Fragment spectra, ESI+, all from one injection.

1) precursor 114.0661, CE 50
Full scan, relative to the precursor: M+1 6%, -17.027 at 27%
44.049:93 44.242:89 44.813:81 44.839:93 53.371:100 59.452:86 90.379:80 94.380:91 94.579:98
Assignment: Tentative composition C4H8N3O+. This scan alone may not settle the call. Some main peaks are unassigned, so the spectrum may be mixed. Retention 7.2 min.

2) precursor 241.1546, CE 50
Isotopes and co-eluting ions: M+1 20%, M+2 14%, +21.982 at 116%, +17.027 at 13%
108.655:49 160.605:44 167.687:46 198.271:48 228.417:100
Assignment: Composition C12H21N2O3+; not identified further. This scan alone may not settle the call. Some main peaks are unassigned, so the spectrum may be mixed. Retention 7.2 min.

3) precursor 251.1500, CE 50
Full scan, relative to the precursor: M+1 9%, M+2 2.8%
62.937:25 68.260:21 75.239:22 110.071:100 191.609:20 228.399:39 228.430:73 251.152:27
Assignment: Composition C12H19N4O2+; not identified further. This scan alone may not settle the call. Some main peaks are unassigned, so the spectrum may be mixed. Retention 7.3 min.

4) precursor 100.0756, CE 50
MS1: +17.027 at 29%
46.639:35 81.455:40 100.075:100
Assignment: Composition C5H10NO+; not identified further. This scan alone may not settle the call. Retention 7.3 min.

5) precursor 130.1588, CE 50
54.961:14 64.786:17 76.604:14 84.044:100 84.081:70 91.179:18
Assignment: Tentative composition C8H20N+. Some main peaks are unassigned, so the spectrum may be mixed. The spectrum may be mixed. Retention 7.3 min.

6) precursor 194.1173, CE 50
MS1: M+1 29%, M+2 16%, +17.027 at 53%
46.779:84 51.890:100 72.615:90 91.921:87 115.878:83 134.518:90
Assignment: Composition C11H16NO2+; not identified further. This scan alone may not settle the call. Some main peaks are unassigned, so the spectrum may be mixed. Retention 7.5 min.

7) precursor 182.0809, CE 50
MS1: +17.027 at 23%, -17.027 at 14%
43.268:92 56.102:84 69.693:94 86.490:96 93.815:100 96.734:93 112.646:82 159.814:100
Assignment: Composition C9H12NO3+; not identified further. This scan alone may not settle the call. Some main peaks are unassigned, so the spectrum may be mixed. Retention 7.5 min.

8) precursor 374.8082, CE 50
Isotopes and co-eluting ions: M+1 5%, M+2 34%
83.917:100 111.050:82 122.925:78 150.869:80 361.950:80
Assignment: Likely inorganic or metal-containing ion. (p = 0.65). Retention 7.5 min.

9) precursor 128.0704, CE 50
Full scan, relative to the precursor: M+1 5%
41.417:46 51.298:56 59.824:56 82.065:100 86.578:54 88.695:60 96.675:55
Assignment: Mass differences fit CH2O2 to 82.065. Composition C6H10NO2+; not identified further. This scan alone may not settle the call. Some main peaks are unassigned, so the spectrum may be mixed. Retention 7.5 min.

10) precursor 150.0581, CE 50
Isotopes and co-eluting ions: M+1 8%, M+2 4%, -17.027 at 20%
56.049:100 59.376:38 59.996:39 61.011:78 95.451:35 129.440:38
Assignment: Ion C5H12NO2S+, likely [M+H]+ of C5H11NO2S; structure open. (p = 0.73). Retention 7.5 min.
Chance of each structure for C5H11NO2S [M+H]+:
  Methionine, CSCCC(N)C(=O)O, p=32%
  1-aci-nitro-omega-(methylsulfanyl)alkane, CSCCCC=[N+]([O-])O, p=9%
  not listed, p=59%

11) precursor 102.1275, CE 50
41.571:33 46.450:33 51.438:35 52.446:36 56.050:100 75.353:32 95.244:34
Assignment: Composition C6H16N+; not identified further. This scan alone may not settle the call. Some main peaks are unassigned, so the spectrum may be mixed. The spectrum may be mixed. Retention 7.5 min.

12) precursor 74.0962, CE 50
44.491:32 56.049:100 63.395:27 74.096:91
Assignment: Composition C4H12N+; not identified further. This scan alone may not settle the call. The spectrum may be mixed. Retention 7.6 min.

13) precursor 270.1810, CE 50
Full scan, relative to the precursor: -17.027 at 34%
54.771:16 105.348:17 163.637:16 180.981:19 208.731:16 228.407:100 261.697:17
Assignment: Composition C13H24N3O3+; not identified further. This scan alone may not settle the call. Some main peaks are unassigned, so the spectrum may be mixed. Retention 7.6 min.

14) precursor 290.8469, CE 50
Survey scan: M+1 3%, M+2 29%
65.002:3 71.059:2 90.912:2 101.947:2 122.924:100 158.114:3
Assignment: Likely inorganic or metal-containing ion. (p = 0.65). Retention 7.6 min.

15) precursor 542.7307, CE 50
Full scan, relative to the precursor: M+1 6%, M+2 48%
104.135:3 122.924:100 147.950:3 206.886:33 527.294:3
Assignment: Likely inorganic or metal-containing ion. (p = 0.65). Retention 7.6 min.

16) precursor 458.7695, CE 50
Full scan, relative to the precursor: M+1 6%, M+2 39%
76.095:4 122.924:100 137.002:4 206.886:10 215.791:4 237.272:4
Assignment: Likely inorganic or metal-containing ion. (p = 0.65). Retention 7.6 min.

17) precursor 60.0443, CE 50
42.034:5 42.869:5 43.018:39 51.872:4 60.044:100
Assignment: Mass differences fit NH3 to 43.018. [M+H]+ of C2H5NO, probably Acetamide, CC(N)=O. (p = 0.81) The spectrum may be mixed. Retention 7.6 min.
Chance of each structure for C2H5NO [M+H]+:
  Acetamide, CC(N)=O, p=81%
  not listed, p=19%

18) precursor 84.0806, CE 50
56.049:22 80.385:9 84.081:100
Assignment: Mass differences fit C2H4 to 56.049. Composition C5H10N+; not identified further. This scan alone may not settle the call. (p = 0.98). Retention 7.6 min.
Chance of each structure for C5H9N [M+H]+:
  Pentanenitrile, CCCCC#N, p=27%
  2-Methylbutyronitrile, CCC(C)C#N, p=6%
  not listed, p=67%

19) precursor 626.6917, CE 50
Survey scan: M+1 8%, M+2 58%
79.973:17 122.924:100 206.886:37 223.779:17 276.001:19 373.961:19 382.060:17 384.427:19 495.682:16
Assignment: Likely inorganic or metal-containing ion. (p = 0.65). Retention 7.6 min.

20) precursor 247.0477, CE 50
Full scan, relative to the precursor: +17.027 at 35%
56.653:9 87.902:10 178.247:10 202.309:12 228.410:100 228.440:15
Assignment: Tentative composition C10H12KN2O3+. Another ion of the same compound would help confirm this. Some main peaks are unassigned, so the spectrum may be mixed. Retention 7.6 min.

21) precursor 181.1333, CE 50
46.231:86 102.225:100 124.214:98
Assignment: Composition C10H17N2O+; not identified further. This scan alone may not settle the call. Some main peaks are unassigned, so the spectrum may be mixed. Retention 7.6 min.

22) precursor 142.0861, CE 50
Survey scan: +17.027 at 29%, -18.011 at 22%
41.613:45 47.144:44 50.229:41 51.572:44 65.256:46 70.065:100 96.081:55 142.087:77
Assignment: Mass differences fit CH2O2 to 96.081. Composition C7H12NO2+; not identified further. Retention 7.6 min.

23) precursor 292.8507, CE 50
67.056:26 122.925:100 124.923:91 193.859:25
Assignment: Likely inorganic or metal-containing ion. (p = 0.65) The spectrum may be mixed. Retention 7.6 min.

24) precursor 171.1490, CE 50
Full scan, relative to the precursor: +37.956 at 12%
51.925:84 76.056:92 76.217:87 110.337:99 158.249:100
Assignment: Tentative composition C9H19N2O+. This scan alone may not settle the call. Some main peaks are unassigned, so the spectrum may be mixed. Retention 7.6 min.

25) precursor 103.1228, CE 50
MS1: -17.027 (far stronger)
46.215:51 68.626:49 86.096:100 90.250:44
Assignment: Mass differences fit NH3 to 86.096. Composition C5H15N2+; not identified further. This scan alone may not settle the call. Retention 7.6 min.

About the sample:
Acquired on: Thermo Orbitrap Exploris 240
Run type: blank
Sample: material: Bacterial cells
Title: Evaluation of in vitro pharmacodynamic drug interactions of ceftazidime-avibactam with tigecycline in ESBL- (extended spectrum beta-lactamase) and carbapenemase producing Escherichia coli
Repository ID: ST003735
